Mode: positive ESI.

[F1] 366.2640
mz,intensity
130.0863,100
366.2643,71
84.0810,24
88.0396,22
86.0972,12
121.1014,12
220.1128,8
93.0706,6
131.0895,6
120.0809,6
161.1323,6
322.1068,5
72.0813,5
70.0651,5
Ion C21H36NO4+, likely [M+H]+ of C21H35NO4; structure open. RT 411 s.
Fragment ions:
- 70.0651 = C4H8N+
- 72.0813 = C4H10N+
- 84.0810 = C5H10N+
- 86.0972 = C5H12N+
- 88.0396 = C3H6NO2+
- 93.0706 = C7H9+
- 120.0809 = C8H10N+
- 121.1014 = C9H13+
- 130.0863 = C6H12NO2+
- 161.1323 = C12H17+
- 366.2643 = C21H36NO4+ (precursor)

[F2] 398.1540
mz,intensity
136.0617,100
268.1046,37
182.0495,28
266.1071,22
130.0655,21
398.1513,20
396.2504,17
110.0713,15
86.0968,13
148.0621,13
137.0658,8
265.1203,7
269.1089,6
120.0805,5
Fragments with one fitting formula: 148.0621 C6H6N5+, 136.0617 C5H6N5+, 130.0655 C9H8N+, 120.0805 C8H10N+, 110.0713 C5H8N3+, 86.0968 C5H12N+. Possible markers: 136.0617 (protonated adenine), 130.0655 (indole methylene), 110.0713 (histidine immonium). No confident formula. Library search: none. RT 378 s.

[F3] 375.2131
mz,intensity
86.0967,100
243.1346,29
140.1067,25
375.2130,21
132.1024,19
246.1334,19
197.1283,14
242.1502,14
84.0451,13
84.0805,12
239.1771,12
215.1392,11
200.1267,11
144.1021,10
Fragments with one fitting formula: 144.1021 C7H14NO2+, 132.1024 C6H14NO2+, 86.0967 C5H12N+, 84.0805 C5H10N+. Possible markers: 86.0967 (leucine or isoleucine immonium). Candidate ion formulas, none certain: C17H31N2O7+ 0.14. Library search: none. RT 307 s.

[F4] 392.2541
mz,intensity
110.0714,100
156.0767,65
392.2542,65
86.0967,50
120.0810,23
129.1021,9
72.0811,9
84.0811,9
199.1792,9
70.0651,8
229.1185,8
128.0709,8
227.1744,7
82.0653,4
Ion formula probably C21H34N3O4+. RT 348 s.
Fragment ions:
- 70.0651 = C4H8N+
- 72.0811 = C4H10N+
- 82.0653 = C5H8N+
- 84.0811 = C5H10N+
- 86.0967 = C5H12N+
- 110.0714 = C5H8N3+
- 120.0810 = C8H10N+
- 128.0709 = C6H10NO2+
- 129.1021 = C6H13N2O+
- 156.0767 = C6H10N3O2+
- 229.1185 = C10H17N2O4+
- 392.2542 = C21H34N3O4+ (precursor)

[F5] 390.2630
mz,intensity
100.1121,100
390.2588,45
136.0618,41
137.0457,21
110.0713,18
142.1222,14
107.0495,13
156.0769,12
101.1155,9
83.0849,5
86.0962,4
Fragments with one fitting formula: 156.0769 C6H10N3O2+, 137.0457 C5H5N4O+, 136.0618 C5H6N5+, 110.0713 C5H8N3+, 107.0495 C7H7O+, 100.1121 C6H14N+. Possible markers: 136.0618 (protonated adenine), 110.0713 (histidine immonium). No confident formula. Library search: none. RT 500 s.

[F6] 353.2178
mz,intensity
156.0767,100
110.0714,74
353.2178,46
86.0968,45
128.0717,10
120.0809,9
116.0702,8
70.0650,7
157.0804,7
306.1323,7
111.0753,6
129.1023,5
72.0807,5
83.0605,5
Ion formula probably C17H29N4O4+. RT 334 s.
Chance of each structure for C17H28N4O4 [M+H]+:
- 13% CCCCCCCCC(=O)NCC(=O)NC(Cc1cnc[nH]1)C(=O)O
- 8% CCCCCCCC(=O)NCCC(=O)NC(Cc1cnc[nH]1)C(=O)O
- 79% not listed
Fragment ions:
- 70.0650 = C4H8N+
- 72.0807 = C4H10N+
- 83.0605 = C4H7N2+
- 86.0968 = C5H12N+
- 110.0714 = C5H8N3+
- 116.0702 = C5H10NO2+
- 120.0809 = C8H10N+
- 129.1023 = C6H13N2O+
- 156.0767 = C6H10N3O2+
- 353.2178 = C17H29N4O4+ (precursor)

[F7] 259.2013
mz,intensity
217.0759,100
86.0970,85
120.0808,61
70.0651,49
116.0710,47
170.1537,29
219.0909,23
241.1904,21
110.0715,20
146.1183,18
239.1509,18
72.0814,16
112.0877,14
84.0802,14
Ion formula probably C13H27N2O3+. May be an in-source fragment. RT 337 s.
Fragment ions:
- 70.0651 = C4H8N+
- 72.0814 = C4H10N+
- 84.0802 = C5H10N+
- 86.0970 = C5H12N+
- 116.0710 = C5H10NO2+
- 120.0808 = C8H10N+
- 146.1183 = C7H16NO2+
- 170.1537 = C10H20NO+ (C3H7NO2 lost)
- 241.1904 = C13H25N2O2+ (H2O lost)

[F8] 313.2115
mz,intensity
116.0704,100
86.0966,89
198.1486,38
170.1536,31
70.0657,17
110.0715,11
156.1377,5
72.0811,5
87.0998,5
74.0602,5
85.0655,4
Ion C16H29N2O4+, likely [M+H]+ of C16H28N2O4; structure open. Likely class: Carboxylic acids and derivatives. RT 461 s.
Chance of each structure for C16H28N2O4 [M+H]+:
- 6% CCC(C)C(=O)NC(C(=O)N1CCCC1C(=O)O)C(C)CC (in silico)
- 5% CCC(C)C(=O)NC(CC(C)C)C(=O)N1CCCC1C(=O)O (in silico)
- 89% not listed
Fragment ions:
- 70.0657 = C4H8N+
- 72.0811 = C4H10N+
- 74.0602 = C3H8NO+
- 85.0655 = C5H9O+
- 86.0966 = C5H12N+
- 116.0704 = C5H10NO2+
- 156.1377 = C9H18NO+
- 170.1536 = C10H20NO+
- 198.1486 = C11H20NO2+

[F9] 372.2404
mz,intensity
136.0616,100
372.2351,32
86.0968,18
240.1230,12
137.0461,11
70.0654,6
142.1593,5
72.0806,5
Fragments with one fitting formula: 142.1593 C9H20N+, 137.0461 C5H5N4O+, 136.0616 C5H6N5+, 86.0968 C5H12N+, 70.0654 C4H8N+. Possible markers: 136.0616 (protonated adenine), 86.0968 (leucine or isoleucine immonium). No confident formula. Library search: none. RT 465 s.

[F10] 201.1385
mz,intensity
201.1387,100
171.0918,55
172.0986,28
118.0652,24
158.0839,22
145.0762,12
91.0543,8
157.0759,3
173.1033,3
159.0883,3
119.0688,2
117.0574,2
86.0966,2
[M+H]+ of C13H16N2; best candidate, uncertain: 2-butan-2-yl-5-phenyl-1H-imidazole, CCC(C)c1ncc(-c2ccccc2)[nH]1. Likely class: Azoles. RT 345 s.
Chance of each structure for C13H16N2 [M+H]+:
- 68% 2-butan-2-yl-5-phenyl-1H-imidazole, CCC(C)c1ncc(-c2ccccc2)[nH]1
- 4% 2-(2-methylpropyl)-5-phenyl-1H-imidazole, CC(C)Cc1ncc(-c2ccccc2)[nH]1
- 28% not listed
Fragment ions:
- 91.0543 = C7H7+
- 118.0652 = C8H8N+ (C5H9N lost)
- 145.0762 = C9H9N2+ (C4H8 lost)
- 157.0759 = C10H9N2+ (C3H8 lost)
- 158.0839 = C10H10N2+•
- 171.0918 = C11H11N2+ (C2H6 lost)
- 172.0986 = C11H12N2+•
- 201.1387 = C13H17N2+ (precursor)

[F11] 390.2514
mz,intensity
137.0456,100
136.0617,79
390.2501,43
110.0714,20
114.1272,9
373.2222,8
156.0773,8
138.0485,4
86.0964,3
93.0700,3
Candidate ion formulas, none certain: C20H32N5O3+ 0.51. Top candidate: [M+H]+ of C20H31N5O3. Assuming C20H32N5O3+: fragments: 373.2222 C20H29N4O3+, 156.0773 C6H10N3O2+, 137.0456 C5H5N4O+, 136.0617 C5H6N5+, 114.1272 C7H16N+, 110.0714 C5H8N3+. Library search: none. RT 549 s.

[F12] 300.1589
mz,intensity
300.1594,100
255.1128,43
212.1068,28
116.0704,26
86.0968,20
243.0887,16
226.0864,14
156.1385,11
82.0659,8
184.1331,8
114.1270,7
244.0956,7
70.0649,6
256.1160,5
Ion formula C18H22NO3+; adduct and structure open. RT 410 s.
Fragment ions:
- 70.0649 = C4H8N+
- 82.0659 = C5H8N+
- 86.0968 = C5H12N+
- 114.1270 = C7H16N+
- 116.0704 = C5H10NO2+
- 184.1331 = C10H18NO2+
- 212.1068 = C14H14NO+ (C4H8O2 lost)
- 226.0864 = C14H12NO2+ (C4H10O lost)
- 243.0887 = C14H13NO3+•
- 300.1594 = C18H22NO3+ (precursor)

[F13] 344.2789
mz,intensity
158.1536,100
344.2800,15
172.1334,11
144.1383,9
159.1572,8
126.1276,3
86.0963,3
Candidate ion formulas, none certain: C19H38NO4+ 0.88. Assuming C19H38NO4+: fragment formulas: 172.1334 C9H18NO2+, 158.1536 C9H20NO+, 144.1383 C8H18NO+. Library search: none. RT 522 s.

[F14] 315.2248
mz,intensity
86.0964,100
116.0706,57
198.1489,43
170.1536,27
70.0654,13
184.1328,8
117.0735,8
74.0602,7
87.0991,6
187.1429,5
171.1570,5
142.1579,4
Fragments with one fitting formula: 86.0964 C5H12N+, 74.0602 C3H8NO+, 70.0654 C4H8N+. Possible markers: 86.0964 (leucine or isoleucine immonium). No confident formula. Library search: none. RT 462 s.

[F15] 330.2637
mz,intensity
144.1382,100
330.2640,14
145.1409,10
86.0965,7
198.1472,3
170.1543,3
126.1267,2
Ion C18H36NO4+, likely [M+H]+ of C18H35NO4; structure open. RT 479 s.
Fragment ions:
- 86.0965 = C5H12N+
- 144.1382 = C8H18NO+
- 330.2640 = C18H36NO4+ (precursor)

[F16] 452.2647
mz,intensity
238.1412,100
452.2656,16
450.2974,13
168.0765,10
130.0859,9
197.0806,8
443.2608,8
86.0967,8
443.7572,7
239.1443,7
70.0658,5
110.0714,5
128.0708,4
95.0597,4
Fragments with one fitting formula: 168.0765 C7H10N3O2+, 130.0859 C6H12NO2+, 86.0967 C5H12N+. No confident formula. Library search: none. RT 432 s.

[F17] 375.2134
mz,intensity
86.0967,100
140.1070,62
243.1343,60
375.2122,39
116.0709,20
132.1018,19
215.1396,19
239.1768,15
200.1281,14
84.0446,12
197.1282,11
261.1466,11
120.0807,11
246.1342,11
Candidate ion formulas, none certain: C17H31N2O7+ 0.57. Top candidate: [M+H]+ of C17H30N2O7. Assuming C17H31N2O7+: peaks explained: 246.1342 C11H20NO5+, 243.1343 C11H19N2O4+, 215.1396 C10H19N2O3+, 200.1281 C10H18NO3+, 197.1282 C10H17N2O2+, 140.1070 C8H14NO+, 132.1018 C6H14NO2+, 120.0807 C8H10N+, 116.0709 C5H10NO2+, 86.0967 C5H12N+, 84.0446 C4H6NO+. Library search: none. RT 331 s.

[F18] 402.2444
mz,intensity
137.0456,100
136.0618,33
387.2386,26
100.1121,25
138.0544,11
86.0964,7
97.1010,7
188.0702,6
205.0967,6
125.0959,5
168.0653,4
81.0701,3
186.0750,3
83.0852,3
Fragments with one fitting formula: 137.0456 C5H5N4O+, 136.0618 C5H6N5+, 100.1121 C6H14N+, 97.1010 C7H13+, 86.0964 C5H12N+. Possible markers: 136.0618 (protonated adenine). No confident formula. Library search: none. RT 569 s.

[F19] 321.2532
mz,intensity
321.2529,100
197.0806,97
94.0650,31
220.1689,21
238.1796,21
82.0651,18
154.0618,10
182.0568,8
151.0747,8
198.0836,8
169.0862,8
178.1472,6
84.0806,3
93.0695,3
Ion formula probably C19H33N2O2+. A better scan would help confirm this. RT 592 s.

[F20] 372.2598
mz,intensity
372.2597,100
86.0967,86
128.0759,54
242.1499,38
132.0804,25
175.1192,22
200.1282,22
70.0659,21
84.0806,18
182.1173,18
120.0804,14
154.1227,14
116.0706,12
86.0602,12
Fragments with one fitting formula: 154.1227 C9H16NO+, 132.0804 C9H10N+, 120.0804 C8H10N+, 116.0706 C5H10NO2+, 86.0967 C5H12N+, 86.0602 C4H8NO+, 84.0806 C5H10N+. Possible markers: 120.0804 (phenylalanine immonium), 86.0967 (leucine or isoleucine immonium), 84.0806 (lysine or pipecolate immonium). No confident formula. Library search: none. RT 354 s.

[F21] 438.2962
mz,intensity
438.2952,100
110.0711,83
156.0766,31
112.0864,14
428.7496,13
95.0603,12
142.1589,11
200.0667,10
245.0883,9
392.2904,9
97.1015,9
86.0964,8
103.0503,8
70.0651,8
Ion C23H40N3O5+, likely [M+H]+ of C23H39N3O5; structure open. Likely class: Carboxylic acids and derivatives. RT 463 s.
Chance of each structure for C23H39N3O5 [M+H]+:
- 12% O=C(O)CCCCCCCCCCCCCCCC(=O)NC(Cc1cnc[nH]1)C(=O)O (in silico)
- 4% CCCCCCCCOC(=O)CCCCCCCC(=O)NC(Cc1cnc[nH]1)C(=O)O (in silico)
- 84% not listed
Fragment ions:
- 70.0651 = C4H8N+
- 86.0964 = C5H12N+
- 95.0603 = C5H7N2+
- 97.1015 = C7H13+
- 103.0503 = C3H7N2O2+
- 110.0711 = C5H8N3+
- 112.0864 = C5H10N3+
- 142.1589 = C9H20N+
- 156.0766 = C6H10N3O2+
- 200.0667 = C7H10N3O4+
- 392.2904 = C22H38N3O3+ (CH2O2 lost)
- 438.2952 = C23H40N3O5+ (precursor)

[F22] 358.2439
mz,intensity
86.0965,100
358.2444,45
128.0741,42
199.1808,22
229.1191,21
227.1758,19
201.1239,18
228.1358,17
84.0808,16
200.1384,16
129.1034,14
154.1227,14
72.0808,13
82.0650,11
Fragments with one fitting formula: 154.1227 C9H16NO+, 86.0965 C5H12N+, 84.0808 C5H10N+, 82.0650 C5H8N+, 72.0808 C4H10N+. Possible markers: 86.0965 (leucine or isoleucine immonium), 84.0808 (lysine or pipecolate immonium). No confident formula. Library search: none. RT 299 s.

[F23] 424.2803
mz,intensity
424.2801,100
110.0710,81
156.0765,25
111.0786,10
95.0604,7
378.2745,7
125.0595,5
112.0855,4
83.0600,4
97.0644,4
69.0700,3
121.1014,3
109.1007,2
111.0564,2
Ion C22H38N3O5+, likely [M+H]+ of C22H37N3O5; structure open. Likely class: Carboxylic acids and derivatives. RT 477 s.
Chance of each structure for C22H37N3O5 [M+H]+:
- 18% O=C(O)CCCCCCCCCCCCCCC(=O)NC(Cc1cnc[nH]1)C(=O)O (in silico)
- 82% not listed
Fragment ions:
- 83.0600 = C4H7N2+
- 95.0604 = C5H7N2+
- 97.0644 = C6H9O+
- 110.0710 = C5H8N3+
- 125.0595 = C7H9O2+
- 156.0765 = C6H10N3O2+
- 378.2745 = C21H36N3O3+ (CH2O2 lost)
- 424.2801 = C22H38N3O5+ (precursor)

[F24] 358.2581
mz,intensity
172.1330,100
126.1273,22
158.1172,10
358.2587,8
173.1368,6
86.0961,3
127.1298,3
Candidate ion formulas, none certain: C19H36NO5+ 0.64. Top candidate: [M+H]+ of C19H35NO5. Assuming C19H36NO5+: fragment formulas: 172.1330 C9H18NO2+, 158.1172 C8H16NO2+, 126.1273 C8H16N+. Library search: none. RT 522 s.

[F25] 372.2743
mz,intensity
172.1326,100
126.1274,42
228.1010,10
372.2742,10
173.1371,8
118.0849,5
Candidate ion formulas, none certain: C20H38NO5+ 0.58. Assuming C20H38NO5+: main product ions: 172.1326 C9H18NO2+, 126.1274 C8H16N+. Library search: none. RT 554 s.

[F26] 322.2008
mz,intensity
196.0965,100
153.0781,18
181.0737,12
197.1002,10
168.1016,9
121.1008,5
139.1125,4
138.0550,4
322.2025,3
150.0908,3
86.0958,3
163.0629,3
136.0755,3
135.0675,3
Ion C18H28NO4+, likely [M+H]+ of C18H27NO4; structure open. RT 432 s.
Fragment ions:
- 121.1008 = C9H13+
- 139.1125 = C9H15O+
- 153.0781 = C8H11NO2+•
- 168.1016 = C9H14NO2+
- 181.0737 = C9H11NO3+•
- 196.0965 = C10H14NO3+
- 322.2025 = C18H28NO4+ (precursor)

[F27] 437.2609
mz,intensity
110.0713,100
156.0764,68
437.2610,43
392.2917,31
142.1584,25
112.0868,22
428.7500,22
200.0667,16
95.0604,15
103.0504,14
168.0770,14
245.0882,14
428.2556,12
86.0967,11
Fragments with one fitting formula: 168.0770 C7H10N3O2+, 156.0764 C6H10N3O2+, 142.1584 C9H20N+, 112.0868 C5H10N3+, 110.0713 C5H8N3+, 103.0504 C3H7N2O2+, 95.0604 C5H7N2+, 86.0967 C5H12N+. Possible markers: 110.0713 (histidine immonium). No confident formula. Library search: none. RT 466 s.

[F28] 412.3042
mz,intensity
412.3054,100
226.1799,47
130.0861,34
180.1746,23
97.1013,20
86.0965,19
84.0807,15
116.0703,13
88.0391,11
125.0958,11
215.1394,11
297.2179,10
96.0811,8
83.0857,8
Candidate ion formulas, none certain: C23H42NO5+ 0.78. Top candidate: [M+H]+ of C23H41NO5. Assuming C23H42NO5+: main product ions: 226.1799 C13H24NO2+, 180.1746 C12H22N+, 130.0861 C6H12NO2+, 125.0958 C8H13O+, 116.0703 C5H10NO2+, 97.1013 C7H13+, 96.0811 C6H10N+, 88.0391 C3H6NO2+, 86.0965 C5H12N+, 84.0807 C5H10N+, 83.0857 C6H11+. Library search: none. RT 520 s.

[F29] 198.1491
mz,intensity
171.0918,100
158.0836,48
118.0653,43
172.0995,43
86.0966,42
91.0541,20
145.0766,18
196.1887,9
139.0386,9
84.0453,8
Ion formula probably C11H20NO2+. Much of the strong signal is not assigned to this ion. RT 344 s.

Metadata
Source: Pseudoalteromonas
Mass spectrometer: impact II
Study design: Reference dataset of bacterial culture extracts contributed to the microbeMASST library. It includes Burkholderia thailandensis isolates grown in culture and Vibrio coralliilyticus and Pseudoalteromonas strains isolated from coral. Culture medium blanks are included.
Sample: extract: fresh (wet) material; material: bacterial culture from coral isolate
